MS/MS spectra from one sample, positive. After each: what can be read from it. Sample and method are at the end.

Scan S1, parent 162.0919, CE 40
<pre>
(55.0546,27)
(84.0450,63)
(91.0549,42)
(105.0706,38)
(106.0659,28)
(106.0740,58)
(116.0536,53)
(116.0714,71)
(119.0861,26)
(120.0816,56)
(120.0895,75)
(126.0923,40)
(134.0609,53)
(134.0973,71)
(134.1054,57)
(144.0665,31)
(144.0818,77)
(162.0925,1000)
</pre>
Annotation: The ion is C10H12NO+.

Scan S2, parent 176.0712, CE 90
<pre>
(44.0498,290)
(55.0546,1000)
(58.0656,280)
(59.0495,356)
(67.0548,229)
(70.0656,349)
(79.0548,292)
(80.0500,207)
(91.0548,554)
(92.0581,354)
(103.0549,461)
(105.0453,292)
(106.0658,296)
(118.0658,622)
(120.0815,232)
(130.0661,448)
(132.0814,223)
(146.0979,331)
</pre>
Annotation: C10H10NO2+; most likely C10H9NO2 as [M+H]+. No structure assigned.
Fragment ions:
132.0814: C9H10N+ (loss of CO2)
130.0661: C9H8N+ (loss of CH2O2)
120.0815: C8H10N+ (loss of C2O2)
118.0658: C8H8N+ (loss of C2H2O2)
106.0658: C7H8N+ (loss of C3H2O2)
103.0549: C8H7+ (loss of C2H3NO2)
91.0548: C7H7+ (loss of C3H3NO2)
80.0500: C5H6N+ (loss of C5H4O2)
79.0548: C6H7+ (loss of C4H3NO2)
67.0548: C5H7+
55.0546: C4H7+
44.0498: C2H6N+

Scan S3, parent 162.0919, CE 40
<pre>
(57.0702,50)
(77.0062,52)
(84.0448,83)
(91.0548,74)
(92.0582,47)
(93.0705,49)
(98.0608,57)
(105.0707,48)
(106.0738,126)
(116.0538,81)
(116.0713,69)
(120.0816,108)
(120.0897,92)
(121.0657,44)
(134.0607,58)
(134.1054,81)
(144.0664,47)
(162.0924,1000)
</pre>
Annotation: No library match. No formula scored well. Losses from the precursor: C2H4 to 134.0607, C2H2O to 120.0816, C6H6 to 84.0448. By mass alone: 121.0657 C8H9O+, 120.0816 C8H10N+, 105.0707 C8H9+, 93.0705 C7H9+, 91.0548 C7H7+, 84.0448 C4H6NO+.

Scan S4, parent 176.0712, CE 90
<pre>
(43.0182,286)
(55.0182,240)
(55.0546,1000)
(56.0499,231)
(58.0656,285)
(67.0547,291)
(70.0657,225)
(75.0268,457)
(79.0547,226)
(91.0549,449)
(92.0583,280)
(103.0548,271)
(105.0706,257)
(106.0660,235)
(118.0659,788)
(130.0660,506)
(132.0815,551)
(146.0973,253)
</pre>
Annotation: C10H10NO2+; most likely C10H9NO2 as [M+H]+. No structure assigned.
Fragment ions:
132.0815: C9H10N+ (loss of CO2)
130.0660: C9H8N+ (loss of CH2O2)
118.0659: C8H8N+ (loss of C2H2O2)
106.0660: C7H8N+ (loss of C3H2O2)
105.0706: C8H9+ (loss of C2HNO2)
103.0548: C8H7+ (loss of C2H3NO2)
91.0549: C7H7+ (loss of C3H3NO2)
79.0547: C6H7+ (loss of C4H3NO2)
67.0547: C5H7+
56.0499: C3H6N+
55.0546: C4H7+
55.0182: C3H3O+
43.0182: C2H3O+

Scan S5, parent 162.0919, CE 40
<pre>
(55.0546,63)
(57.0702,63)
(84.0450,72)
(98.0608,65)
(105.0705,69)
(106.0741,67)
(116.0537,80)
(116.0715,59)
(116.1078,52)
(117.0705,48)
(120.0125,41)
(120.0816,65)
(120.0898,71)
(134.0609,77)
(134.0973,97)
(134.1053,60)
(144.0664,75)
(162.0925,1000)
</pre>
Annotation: C10H12NO+; most likely C10H11NO as [M+H]+. No structure assigned.
Fragment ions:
162.0925: precursor
134.0973: C9H12N+ (loss of CO)
134.0609: C8H8NO+ (loss of C2H4)
120.0816: C8H10N+ (loss of C2H2O)
117.0705: C9H9+ (loss of CH3NO)
105.0705: C8H9+ (loss of C2H3NO)
98.0608: C5H8NO+ (loss of C5H4)
84.0450: C4H6NO+ (loss of C6H6)
57.0702: C4H9+
55.0546: C4H7+
Candidates, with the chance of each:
phenacetin, CCOc1ccc(NC(C)=O)cc1 as [M+H-H2O]+ (0.06)
4-oxo-3-propylcyclohexa-1,5-diene-1-carbonitrile, CCCC1C=C(C#N)C=CC1=O as [M+H]+ (0.04)
6-oxo-1-prop-2-enylcyclohex-2-ene-1-carbonitrile, C=CCC1(C#N)C=CCCC1=O as [M+H]+ (0.03)
not listed (0.87)

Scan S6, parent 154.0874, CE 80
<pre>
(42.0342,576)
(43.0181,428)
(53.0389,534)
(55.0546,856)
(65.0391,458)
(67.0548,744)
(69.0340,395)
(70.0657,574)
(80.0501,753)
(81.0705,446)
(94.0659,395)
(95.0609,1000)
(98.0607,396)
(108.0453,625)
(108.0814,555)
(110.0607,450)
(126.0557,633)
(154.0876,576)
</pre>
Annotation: The ion is C8H12NO2+.
Fragment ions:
154.0876: precursor
126.0557: C6H8NO2+ (loss of C2H4)
110.0607: C6H8NO+ (loss of C2H4O)
108.0814: C7H10N+ (loss of CH2O2)
108.0453: C6H6NO+ (loss of C2H6O)
98.0607: C5H8NO+ (loss of C3H4O)
94.0659: C6H8N+ (loss of C2H4O2)
81.0705: C6H9+ (loss of C2H3NO2)
80.0501: C5H6N+ (loss of C3H6O2)
70.0657: C4H8N+ (loss of C4H4O2)
69.0340: C4H5O+ (loss of C4H7NO)
67.0548: C5H7+ (loss of C3H5NO2)
65.0391: C5H5+ (loss of C3H7NO2)
55.0546: C4H7+ (loss of C4H5NO2)
53.0389: C4H5+
43.0181: C2H3O+
42.0342: C2H4N+

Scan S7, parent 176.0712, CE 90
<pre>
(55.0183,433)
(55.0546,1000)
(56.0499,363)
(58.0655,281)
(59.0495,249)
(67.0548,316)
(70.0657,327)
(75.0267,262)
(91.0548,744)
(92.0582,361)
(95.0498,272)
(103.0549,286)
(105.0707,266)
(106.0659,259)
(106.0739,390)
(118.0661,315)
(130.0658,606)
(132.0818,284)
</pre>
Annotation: C10H10NO2+; most likely C10H9NO2 as [M+H]+. No structure assigned.
Fragment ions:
132.0818: C9H10N+ (loss of CO2)
130.0658: C9H8N+ (loss of CH2O2)
118.0661: C8H8N+ (loss of C2H2O2)
106.0659: C7H8N+ (loss of C3H2O2)
105.0707: C8H9+ (loss of C2HNO2)
103.0549: C8H7+ (loss of C2H3NO2)
95.0498: C6H7O+ (loss of C4H3NO)
91.0548: C7H7+ (loss of C3H3NO2)
67.0548: C5H7+
56.0499: C3H6N+
55.0546: C4H7+
55.0183: C3H3O+

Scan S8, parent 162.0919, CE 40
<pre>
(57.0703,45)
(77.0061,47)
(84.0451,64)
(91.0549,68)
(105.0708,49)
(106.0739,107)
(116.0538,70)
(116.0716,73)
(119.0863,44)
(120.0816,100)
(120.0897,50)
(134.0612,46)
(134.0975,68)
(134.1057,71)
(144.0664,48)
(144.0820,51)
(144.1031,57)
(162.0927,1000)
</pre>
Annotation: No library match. No formula scored well. Losses from the precursor: H2O to 144.0820, CO to 134.0975, C2H2O to 120.0816, C6H6 to 84.0451. By mass alone: 144.0820 C10H10N+, 134.0975 C9H12N+, 120.0816 C8H10N+, 119.0863 C9H11+, 105.0708 C8H9+, 91.0549 C7H7+, 84.0451 C4H6NO+.

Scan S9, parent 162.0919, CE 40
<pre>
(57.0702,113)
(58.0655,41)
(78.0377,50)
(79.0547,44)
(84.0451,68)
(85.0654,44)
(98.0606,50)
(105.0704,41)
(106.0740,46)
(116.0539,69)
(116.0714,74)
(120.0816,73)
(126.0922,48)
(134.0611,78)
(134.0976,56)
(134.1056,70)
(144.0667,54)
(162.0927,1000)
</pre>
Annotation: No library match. No formula scored well. Losses from the precursor: CO to 134.0976, C2H4 to 134.0611, C2H2O to 120.0816, C6H6 to 84.0451. By mass alone: 134.0976 C9H12N+, 120.0816 C8H10N+, 105.0704 C8H9+, 84.0451 C4H6NO+, 79.0547 C6H7+.

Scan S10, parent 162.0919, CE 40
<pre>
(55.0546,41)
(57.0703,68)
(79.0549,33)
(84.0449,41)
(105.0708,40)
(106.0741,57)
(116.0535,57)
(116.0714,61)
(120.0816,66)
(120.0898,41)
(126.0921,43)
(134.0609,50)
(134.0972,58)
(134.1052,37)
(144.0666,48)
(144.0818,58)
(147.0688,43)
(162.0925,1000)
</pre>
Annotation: The ion is C10H12NO+.

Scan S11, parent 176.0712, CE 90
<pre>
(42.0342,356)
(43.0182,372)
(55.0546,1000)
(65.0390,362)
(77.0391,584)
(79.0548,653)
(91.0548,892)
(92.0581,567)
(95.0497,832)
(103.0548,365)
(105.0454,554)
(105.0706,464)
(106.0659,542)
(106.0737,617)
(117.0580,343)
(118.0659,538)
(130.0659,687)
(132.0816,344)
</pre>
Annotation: C10H10NO2+; most likely C10H9NO2 as [M+H]+. No structure assigned.
Fragment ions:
132.0816: C9H10N+ (loss of CO2)
130.0659: C9H8N+ (loss of CH2O2)
118.0659: C8H8N+ (loss of C2H2O2)
117.0580: C8H7N+•
106.0659: C7H8N+ (loss of C3H2O2)
105.0706: C8H9+ (loss of C2HNO2)
103.0548: C8H7+ (loss of C2H3NO2)
95.0497: C6H7O+ (loss of C4H3NO)
91.0548: C7H7+ (loss of C3H3NO2)
79.0548: C6H7+ (loss of C4H3NO2)
77.0391: C6H5+ (loss of C4H5NO2)
65.0390: C5H5+
55.0546: C4H7+
43.0182: C2H3O+
42.0342: C2H4N+

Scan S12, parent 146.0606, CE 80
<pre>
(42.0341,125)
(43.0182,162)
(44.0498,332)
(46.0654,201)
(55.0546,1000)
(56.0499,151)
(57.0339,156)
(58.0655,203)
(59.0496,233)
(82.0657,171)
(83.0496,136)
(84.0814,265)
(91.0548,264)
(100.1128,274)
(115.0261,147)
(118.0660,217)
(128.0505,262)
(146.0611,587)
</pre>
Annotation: The ion is C9H8NO+.

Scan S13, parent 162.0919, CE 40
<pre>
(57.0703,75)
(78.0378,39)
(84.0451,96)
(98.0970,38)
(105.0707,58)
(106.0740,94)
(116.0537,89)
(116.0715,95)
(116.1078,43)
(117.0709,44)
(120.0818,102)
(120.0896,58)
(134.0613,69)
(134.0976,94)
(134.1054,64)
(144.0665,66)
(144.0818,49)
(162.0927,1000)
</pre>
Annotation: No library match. No formula scored well. Losses from the precursor: CO to 134.0976, C2H4 to 134.0613, C2H2O to 120.0818, C6H6 to 84.0451. By mass alone: 144.0818 C10H10N+, 134.0976 C9H12N+, 120.0818 C8H10N+, 117.0709 C9H9+, 105.0707 C8H9+, 98.0970 C6H12N+, 84.0451 C4H6NO+.

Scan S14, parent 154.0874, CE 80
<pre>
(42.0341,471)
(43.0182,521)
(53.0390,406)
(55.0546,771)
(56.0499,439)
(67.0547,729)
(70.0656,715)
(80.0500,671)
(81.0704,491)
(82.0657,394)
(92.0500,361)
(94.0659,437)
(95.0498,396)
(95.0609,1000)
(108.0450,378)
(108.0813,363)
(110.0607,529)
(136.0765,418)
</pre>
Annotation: The ion is C8H12NO2+.
Fragment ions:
136.0765: C8H10NO+ (loss of H2O)
110.0607: C6H8NO+ (loss of C2H4O)
108.0813: C7H10N+ (loss of CH2O2)
108.0450: C6H6NO+ (loss of C2H6O)
95.0498: C6H7O+ (loss of C2H5NO)
94.0659: C6H8N+ (loss of C2H4O2)
92.0500: C6H6N+ (loss of C2H6O2)
82.0657: C5H8N+ (loss of C3H4O2)
81.0704: C6H9+ (loss of C2H3NO2)
80.0500: C5H6N+ (loss of C3H6O2)
70.0656: C4H8N+ (loss of C4H4O2)
67.0547: C5H7+ (loss of C3H5NO2)
56.0499: C3H6N+ (loss of C5H6O2)
55.0546: C4H7+ (loss of C4H5NO2)
53.0390: C4H5+
43.0182: C2H3O+
42.0341: C2H4N+

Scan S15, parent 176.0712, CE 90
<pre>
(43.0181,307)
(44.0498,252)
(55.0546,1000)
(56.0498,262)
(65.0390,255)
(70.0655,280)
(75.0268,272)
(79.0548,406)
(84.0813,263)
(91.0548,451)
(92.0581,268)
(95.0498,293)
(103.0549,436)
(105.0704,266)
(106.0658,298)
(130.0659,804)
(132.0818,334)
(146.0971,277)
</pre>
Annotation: C10H10NO2+; most likely C10H9NO2 as [M+H]+. No structure assigned.
Fragment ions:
132.0818: C9H10N+ (loss of CO2)
130.0659: C9H8N+ (loss of CH2O2)
106.0658: C7H8N+ (loss of C3H2O2)
105.0704: C8H9+ (loss of C2HNO2)
103.0549: C8H7+ (loss of C2H3NO2)
95.0498: C6H7O+ (loss of C4H3NO)
91.0548: C7H7+ (loss of C3H3NO2)
79.0548: C6H7+ (loss of C4H3NO2)
65.0390: C5H5+
56.0498: C3H6N+
55.0546: C4H7+
44.0498: C2H6N+
43.0181: C2H3O+

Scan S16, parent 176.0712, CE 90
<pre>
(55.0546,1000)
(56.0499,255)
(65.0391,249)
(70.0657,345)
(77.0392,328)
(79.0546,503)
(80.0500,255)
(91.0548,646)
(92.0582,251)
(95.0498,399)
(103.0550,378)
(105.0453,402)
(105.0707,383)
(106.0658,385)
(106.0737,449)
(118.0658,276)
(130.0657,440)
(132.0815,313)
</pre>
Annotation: C10H10NO2+; most likely C10H9NO2 as [M+H]+. No structure assigned.
Fragment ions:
132.0815: C9H10N+ (loss of CO2)
130.0657: C9H8N+ (loss of CH2O2)
118.0658: C8H8N+ (loss of C2H2O2)
106.0658: C7H8N+ (loss of C3H2O2)
105.0707: C8H9+ (loss of C2HNO2)
103.0550: C8H7+ (loss of C2H3NO2)
95.0498: C6H7O+ (loss of C4H3NO)
91.0548: C7H7+ (loss of C3H3NO2)
80.0500: C5H6N+ (loss of C5H4O2)
79.0546: C6H7+ (loss of C4H3NO2)
77.0392: C6H5+ (loss of C4H5NO2)
65.0391: C5H5+
56.0499: C3H6N+
55.0546: C4H7+

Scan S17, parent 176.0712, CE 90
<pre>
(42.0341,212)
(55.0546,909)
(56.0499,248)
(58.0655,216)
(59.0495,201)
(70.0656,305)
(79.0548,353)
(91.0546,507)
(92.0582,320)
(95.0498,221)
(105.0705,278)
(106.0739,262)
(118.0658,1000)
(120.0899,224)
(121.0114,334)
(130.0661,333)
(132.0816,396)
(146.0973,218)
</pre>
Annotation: C10H10NO2+; most likely C10H9NO2 as [M+H]+. No structure assigned.
Fragment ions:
132.0816: C9H10N+ (loss of CO2)
130.0661: C9H8N+ (loss of CH2O2)
118.0658: C8H8N+ (loss of C2H2O2)
105.0705: C8H9+ (loss of C2HNO2)
95.0498: C6H7O+ (loss of C4H3NO)
91.0546: C7H7+ (loss of C3H3NO2)
79.0548: C6H7+ (loss of C4H3NO2)
56.0499: C3H6N+
55.0546: C4H7+
42.0341: C2H4N+

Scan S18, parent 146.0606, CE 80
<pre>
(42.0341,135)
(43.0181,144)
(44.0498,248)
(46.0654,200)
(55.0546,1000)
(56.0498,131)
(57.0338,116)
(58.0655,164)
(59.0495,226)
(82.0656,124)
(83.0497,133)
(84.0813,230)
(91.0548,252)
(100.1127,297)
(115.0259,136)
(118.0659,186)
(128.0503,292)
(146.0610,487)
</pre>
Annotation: The ion is C9H8NO+. May be an in-source fragment.

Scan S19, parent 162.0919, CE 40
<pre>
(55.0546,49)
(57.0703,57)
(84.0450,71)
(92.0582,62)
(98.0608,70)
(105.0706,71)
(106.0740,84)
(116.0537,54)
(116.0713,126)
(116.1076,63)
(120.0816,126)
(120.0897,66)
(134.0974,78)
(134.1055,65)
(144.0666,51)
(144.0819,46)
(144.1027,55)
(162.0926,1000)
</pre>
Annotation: The ion is C10H12NO+.

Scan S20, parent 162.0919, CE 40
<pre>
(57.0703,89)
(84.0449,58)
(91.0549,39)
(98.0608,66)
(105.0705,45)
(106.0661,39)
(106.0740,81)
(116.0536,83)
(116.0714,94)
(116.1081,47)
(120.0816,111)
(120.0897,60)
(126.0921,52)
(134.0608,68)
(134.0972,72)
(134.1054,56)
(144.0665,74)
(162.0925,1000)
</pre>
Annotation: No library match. No formula scored well. Losses from the precursor: CO to 134.0972, C2H4 to 134.0608, C2H2O to 120.0816, C6H6 to 84.0449. By mass alone: 134.0972 C9H12N+, 120.0816 C8H10N+, 106.0661 C7H8N+, 105.0705 C8H9+, 91.0549 C7H7+, 84.0449 C4H6NO+.

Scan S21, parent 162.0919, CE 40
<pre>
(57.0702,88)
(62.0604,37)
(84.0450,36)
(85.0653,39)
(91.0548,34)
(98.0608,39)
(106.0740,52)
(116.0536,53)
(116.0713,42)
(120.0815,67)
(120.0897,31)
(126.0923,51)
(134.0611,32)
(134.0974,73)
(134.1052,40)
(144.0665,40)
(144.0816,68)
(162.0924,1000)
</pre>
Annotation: The ion is C10H12NO+.

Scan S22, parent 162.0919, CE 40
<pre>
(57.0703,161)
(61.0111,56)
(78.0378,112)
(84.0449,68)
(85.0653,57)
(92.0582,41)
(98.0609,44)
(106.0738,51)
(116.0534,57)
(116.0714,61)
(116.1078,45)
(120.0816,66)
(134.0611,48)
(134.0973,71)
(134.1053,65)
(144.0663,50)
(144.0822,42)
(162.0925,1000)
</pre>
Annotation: The ion is C10H12NO+.

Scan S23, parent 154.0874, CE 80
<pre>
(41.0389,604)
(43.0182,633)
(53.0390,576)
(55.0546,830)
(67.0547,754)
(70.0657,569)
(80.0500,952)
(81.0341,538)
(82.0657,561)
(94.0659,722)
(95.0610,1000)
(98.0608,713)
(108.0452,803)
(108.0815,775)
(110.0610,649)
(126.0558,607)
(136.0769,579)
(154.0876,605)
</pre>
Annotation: The ion is C8H12NO2+.
Fragment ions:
154.0876: precursor
136.0769: C8H10NO+ (loss of H2O)
126.0558: C6H8NO2+ (loss of C2H4)
110.0610: C6H8NO+ (loss of C2H4O)
108.0815: C7H10N+ (loss of CH2O2)
108.0452: C6H6NO+ (loss of C2H6O)
98.0608: C5H8NO+ (loss of C3H4O)
94.0659: C6H8N+ (loss of C2H4O2)
82.0657: C5H8N+ (loss of C3H4O2)
81.0341: C5H5O+ (loss of C3H7NO)
80.0500: C5H6N+ (loss of C3H6O2)
70.0657: C4H8N+ (loss of C4H4O2)
67.0547: C5H7+ (loss of C3H5NO2)
55.0546: C4H7+ (loss of C4H5NO2)
53.0390: C4H5+
43.0182: C2H3O+
41.0389: C3H5+

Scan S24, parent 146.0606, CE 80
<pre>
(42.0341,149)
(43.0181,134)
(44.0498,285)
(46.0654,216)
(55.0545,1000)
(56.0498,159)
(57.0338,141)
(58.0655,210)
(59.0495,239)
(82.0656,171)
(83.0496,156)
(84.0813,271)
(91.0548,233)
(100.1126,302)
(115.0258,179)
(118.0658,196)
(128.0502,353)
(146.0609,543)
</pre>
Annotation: The ion is C9H8NO+.

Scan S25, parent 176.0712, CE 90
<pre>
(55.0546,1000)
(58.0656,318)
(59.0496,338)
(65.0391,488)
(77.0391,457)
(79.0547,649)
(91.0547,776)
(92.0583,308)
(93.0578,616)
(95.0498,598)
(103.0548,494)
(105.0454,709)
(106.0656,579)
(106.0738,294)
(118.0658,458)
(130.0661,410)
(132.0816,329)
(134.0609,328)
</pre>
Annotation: C10H10NO2+; most likely C10H9NO2 as [M+H]+. No structure assigned.
Fragment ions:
134.0609: C8H8NO+ (loss of C2H2O)
132.0816: C9H10N+ (loss of CO2)
130.0661: C9H8N+ (loss of CH2O2)
118.0658: C8H8N+ (loss of C2H2O2)
106.0656: C7H8N+ (loss of C3H2O2)
103.0548: C8H7+ (loss of C2H3NO2)
95.0498: C6H7O+ (loss of C4H3NO)
93.0578: C6H7N+•
91.0547: C7H7+ (loss of C3H3NO2)
79.0547: C6H7+ (loss of C4H3NO2)
77.0391: C6H5+ (loss of C4H5NO2)
65.0391: C5H5+
55.0546: C4H7+

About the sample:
Acquired on: Thermo Orbitrap Exploris 480
Material: feces
Extract: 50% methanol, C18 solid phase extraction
Clinical group: ME/CFS patient
Sample: condition: MECFS; chromatography: Reversed phase; CORTECS UPLC T3 (50 x 2.1mm, 1.6um); sample source: Fecal sample
Title: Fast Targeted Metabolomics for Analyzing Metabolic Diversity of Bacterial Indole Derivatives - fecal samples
